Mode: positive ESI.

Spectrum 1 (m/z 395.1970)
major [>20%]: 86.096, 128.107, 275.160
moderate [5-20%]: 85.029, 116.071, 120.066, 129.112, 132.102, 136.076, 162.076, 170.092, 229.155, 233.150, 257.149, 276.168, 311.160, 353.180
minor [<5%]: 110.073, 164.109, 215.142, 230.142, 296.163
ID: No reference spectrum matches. No formula scored well. Small ions: 170.092 C7H12N3O2+, 136.076 C8H10NO+, 120.066 C4H10NO3+, 116.071 C5H10NO2+, 86.096 C5H12N+. Retention time: 81 s.

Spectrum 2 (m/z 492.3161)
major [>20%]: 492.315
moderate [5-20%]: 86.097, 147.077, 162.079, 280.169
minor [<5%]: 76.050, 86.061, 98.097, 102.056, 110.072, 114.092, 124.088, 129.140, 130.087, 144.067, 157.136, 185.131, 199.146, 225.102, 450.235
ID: Ion C23H43N5NaO5+, likely [M+Na]+ of C23H43N5O5; structure open. This ion alone may not settle the call. Estimated probability 0.75. Retention time: 85 s.

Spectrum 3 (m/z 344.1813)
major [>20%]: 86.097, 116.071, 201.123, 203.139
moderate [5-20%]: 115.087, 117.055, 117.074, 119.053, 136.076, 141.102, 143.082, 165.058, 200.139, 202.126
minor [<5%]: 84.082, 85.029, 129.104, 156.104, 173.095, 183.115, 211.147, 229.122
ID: Tentatively Ile-Asp-Pro, CCC(C)C(N)C(=O)NC(CC(=O)O)C(=O)N1CCCC1C(=O)O or a related isomer (C15H25N3O6, [M+H]+). Estimated probability 0.50. Retention time: 88 s.
Ranked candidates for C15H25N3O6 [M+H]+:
0.07 Asp-Ile-Pro, CCC(C)C(NC(=O)C(N)CC(=O)O)C(=O)N1CCCC1C(=O)O
0.07 Asp-Leu-Pro, CC(C)CC(NC(=O)C(N)CC(=O)O)C(=O)N1CCCC1C(=O)O
0.04 Leu-Asp-Pro, CC(C)CC(N)C(=O)NC(CC(=O)O)C(=O)N1CCCC1C(=O)O
0.04 Ile-Asp-Pro, CCC(C)C(N)C(=O)NC(CC(=O)O)C(=O)N1CCCC1C(=O)O
0.78 none of these

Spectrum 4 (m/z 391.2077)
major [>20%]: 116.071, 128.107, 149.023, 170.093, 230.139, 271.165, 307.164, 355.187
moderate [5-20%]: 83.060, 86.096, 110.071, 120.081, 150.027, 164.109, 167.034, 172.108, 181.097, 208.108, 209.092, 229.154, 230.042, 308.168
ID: Ion C17H31N2O8+, likely [M+H]+ of C17H30N2O8; structure open. Class: Carboxylic acids and derivatives. A better scan would help confirm this. Estimated probability 0.87. Retention time: 90 s.
Ranked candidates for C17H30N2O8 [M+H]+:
0.12 CC(C)CC(NCC(=O)C(O)C(O)C(O)CO)C(=O)N1CCCC1C(=O)O (in silico)
0.88 none of these

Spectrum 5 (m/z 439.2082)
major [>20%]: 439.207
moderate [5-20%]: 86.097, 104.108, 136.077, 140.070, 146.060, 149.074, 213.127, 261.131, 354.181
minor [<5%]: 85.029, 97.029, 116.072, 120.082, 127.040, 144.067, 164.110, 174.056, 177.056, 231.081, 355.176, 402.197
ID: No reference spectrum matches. No formula scored well. Small ions: 127.040 C6H7O3+, 97.029 C5H5O2+, 86.097 C5H12N+, 85.029 C4H5O2+. Retention time: 91 s.

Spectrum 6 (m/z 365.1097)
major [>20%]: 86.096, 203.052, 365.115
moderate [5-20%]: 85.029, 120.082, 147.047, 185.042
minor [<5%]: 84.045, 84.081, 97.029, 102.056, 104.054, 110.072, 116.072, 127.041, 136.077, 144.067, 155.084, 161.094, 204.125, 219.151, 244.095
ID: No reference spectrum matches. No formula scored well. Small ions: 102.056 C4H8NO2+, 97.029 C5H5O2+, 86.096 C5H12N+, 84.081 C5H10N+, 84.045 C4H6NO+. Retention time: 96 s.

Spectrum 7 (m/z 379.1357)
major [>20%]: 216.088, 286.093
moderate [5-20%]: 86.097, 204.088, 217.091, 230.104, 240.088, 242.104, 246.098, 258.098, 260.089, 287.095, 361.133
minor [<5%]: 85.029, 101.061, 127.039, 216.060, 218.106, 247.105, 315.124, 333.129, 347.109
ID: Ion C15H19N6O6+, likely [M+H]+ of C15H18N6O6; structure open. Estimated probability 0.89. Retention time: 97 s.
Ranked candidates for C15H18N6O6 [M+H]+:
0.22 COC(=O)NC(C(=O)O)C(O)Cc1c(C)nc2n(C)c3nc[nH]c3c(=O)n12 (in silico)
0.78 none of these

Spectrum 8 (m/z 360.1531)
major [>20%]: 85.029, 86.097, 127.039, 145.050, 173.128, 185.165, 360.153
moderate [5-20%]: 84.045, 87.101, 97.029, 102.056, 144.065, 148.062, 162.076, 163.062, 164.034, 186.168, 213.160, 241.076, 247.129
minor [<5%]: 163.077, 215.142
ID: Ion C16H23N3NaO5+, likely [M+Na]+ of C16H23N3O5; structure open. This ion alone may not settle the call. Estimated probability 0.76. Retention time: 99 s.

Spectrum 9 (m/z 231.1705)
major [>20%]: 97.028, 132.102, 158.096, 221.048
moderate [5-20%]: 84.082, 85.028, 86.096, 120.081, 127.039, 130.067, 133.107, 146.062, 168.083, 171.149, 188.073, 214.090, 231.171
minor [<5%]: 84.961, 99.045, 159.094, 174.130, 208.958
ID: Ion C11H23N2O3+, likely [M+H]+ of C11H22N2O3; structure open. Class: Carboxylic acids and derivatives. Estimated probability 0.77. Retention time: 107 s.
Ranked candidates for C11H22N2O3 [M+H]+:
0.14 2-(5-aminopentanoylamino)-4-methylpentanoic acid, CC(C)CC(NC(=O)CCCCN)C(=O)O
0.10 Valylleucine, CC(C)CC(NC(=O)C(N)C(C)C)C(=O)O
0.76 none of these

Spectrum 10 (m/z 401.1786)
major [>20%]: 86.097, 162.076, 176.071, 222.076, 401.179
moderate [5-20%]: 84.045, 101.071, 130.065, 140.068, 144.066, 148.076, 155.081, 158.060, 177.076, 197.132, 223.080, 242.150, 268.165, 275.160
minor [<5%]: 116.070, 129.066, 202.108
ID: Best ion formula, uncertain: C18H26N4NaO5+. This ion alone may not settle the call. Estimated probability 0.63. Retention time: 107 s.

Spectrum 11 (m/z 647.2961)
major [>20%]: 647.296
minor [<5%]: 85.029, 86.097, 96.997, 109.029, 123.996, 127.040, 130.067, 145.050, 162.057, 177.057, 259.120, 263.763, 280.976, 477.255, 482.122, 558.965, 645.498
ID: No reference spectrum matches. No formula scored well. Small ions: 109.029 C6H5O2+, 86.097 C5H12N+, 85.029 C4H5O2+. Retention time: 109 s.

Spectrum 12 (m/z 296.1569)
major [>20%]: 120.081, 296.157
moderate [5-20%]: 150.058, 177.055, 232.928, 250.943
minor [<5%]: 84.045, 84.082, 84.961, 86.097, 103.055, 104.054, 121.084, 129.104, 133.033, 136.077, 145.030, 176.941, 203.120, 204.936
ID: Ion C12H23N3NaO4+, likely [M+Na]+ of C12H23N3O4; structure open. Class: Carboxylic acids and derivatives. This ion alone may not settle the call. Estimated probability 0.84. Retention time: 112 s.

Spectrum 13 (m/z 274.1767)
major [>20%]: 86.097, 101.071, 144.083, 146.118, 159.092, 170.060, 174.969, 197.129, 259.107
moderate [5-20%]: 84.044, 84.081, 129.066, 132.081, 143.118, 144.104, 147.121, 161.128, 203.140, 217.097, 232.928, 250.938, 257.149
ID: Best ion formula, uncertain: C12H24N3O4+. Class: Carboxylic acids and derivatives. Estimated probability 0.55. Retention time: 114 s.

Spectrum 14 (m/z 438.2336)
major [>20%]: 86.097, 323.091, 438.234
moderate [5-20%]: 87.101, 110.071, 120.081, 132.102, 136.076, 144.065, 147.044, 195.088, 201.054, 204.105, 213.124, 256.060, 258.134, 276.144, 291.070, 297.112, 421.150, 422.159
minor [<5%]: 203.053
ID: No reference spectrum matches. No formula scored well. Small ions: 144.065 C6H10NO3+, 132.102 C6H14NO2+, 120.081 C8H10N+, 110.071 C5H8N3+, 86.097 C5H12N+. Retention time: 122 s.

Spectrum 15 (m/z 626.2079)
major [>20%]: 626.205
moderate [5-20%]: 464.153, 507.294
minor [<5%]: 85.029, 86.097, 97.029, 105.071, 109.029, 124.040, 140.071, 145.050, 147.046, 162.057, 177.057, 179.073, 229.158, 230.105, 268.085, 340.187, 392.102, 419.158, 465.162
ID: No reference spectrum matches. No formula scored well. Small ions: 140.071 C7H10NO2+, 85.029 C4H5O2+. Retention time: 122 s.

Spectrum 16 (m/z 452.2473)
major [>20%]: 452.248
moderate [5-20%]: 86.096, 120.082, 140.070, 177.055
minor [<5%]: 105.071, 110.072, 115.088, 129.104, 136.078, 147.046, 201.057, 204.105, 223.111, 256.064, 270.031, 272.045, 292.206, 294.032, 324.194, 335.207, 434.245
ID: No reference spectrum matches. No formula scored well. Small ions: 86.096 C5H12N+. Retention time: 123 s.

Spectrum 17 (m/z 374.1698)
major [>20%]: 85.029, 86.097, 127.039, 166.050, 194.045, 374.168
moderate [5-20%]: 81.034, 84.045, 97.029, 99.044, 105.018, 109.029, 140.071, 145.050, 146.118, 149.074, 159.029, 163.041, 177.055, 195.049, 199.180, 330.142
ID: Best ion formula, uncertain: C17H25N3NaO5+. This ion alone may not settle the call. Estimated probability 0.66. Retention time: 124 s.

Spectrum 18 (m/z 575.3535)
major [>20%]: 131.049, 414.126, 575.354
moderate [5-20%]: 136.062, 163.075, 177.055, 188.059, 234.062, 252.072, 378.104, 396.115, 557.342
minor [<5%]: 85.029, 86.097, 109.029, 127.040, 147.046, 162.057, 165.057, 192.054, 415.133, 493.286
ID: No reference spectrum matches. No formula scored well. Mass differences fit H2O to 557.342. Small ions: 85.029 C4H5O2+. Retention time: 127 s.

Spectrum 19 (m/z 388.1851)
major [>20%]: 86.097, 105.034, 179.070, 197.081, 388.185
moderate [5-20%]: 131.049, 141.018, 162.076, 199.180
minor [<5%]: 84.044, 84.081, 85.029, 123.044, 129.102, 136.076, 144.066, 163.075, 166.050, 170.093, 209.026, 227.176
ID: Best ion formula, uncertain: C18H27N3NaO5+. This ion alone may not settle the call. Estimated probability 0.64. Retention time: 127 s.

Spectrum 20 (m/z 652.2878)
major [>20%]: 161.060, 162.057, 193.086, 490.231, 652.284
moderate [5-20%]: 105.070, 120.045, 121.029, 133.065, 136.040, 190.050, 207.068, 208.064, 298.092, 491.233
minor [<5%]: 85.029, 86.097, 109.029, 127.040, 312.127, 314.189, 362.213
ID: Ion C32H43N3NaO10+, likely [M+Na]+ of C32H43N3O10; structure open. This ion alone may not settle the call. Estimated probability 0.85. Retention time: 129 s.

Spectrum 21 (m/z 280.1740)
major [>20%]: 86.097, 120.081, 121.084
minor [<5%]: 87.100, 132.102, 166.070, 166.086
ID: Ion C15H23N2O3+, likely [M+H]+ of C15H22N2O3; structure open. The selected precursor is its M+1 isotope peak. Estimated probability 0.79. Retention time: 135 s.

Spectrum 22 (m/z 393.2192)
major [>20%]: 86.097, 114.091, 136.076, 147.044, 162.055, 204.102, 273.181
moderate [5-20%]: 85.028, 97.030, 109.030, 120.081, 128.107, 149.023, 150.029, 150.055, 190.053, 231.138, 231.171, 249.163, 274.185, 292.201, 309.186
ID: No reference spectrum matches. No formula scored well. Small ions: 136.076 C8H10NO+, 120.081 C8H10N+, 114.091 C6H12NO+, 86.097 C5H12N+, 85.028 C4H5O2+. Retention time: 135 s.

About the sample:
Source: Zea mays with Bacillus subtilis
Instrument: Q-Exactive
Study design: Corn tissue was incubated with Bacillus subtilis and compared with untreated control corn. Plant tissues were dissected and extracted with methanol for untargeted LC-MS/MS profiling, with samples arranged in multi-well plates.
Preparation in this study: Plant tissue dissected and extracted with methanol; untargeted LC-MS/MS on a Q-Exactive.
Treatment: Bacillus subtilis inoculation
Material: corn plant tissue
Extract: methanol
Study: Corn-Bacillus Interaction V
Keywords: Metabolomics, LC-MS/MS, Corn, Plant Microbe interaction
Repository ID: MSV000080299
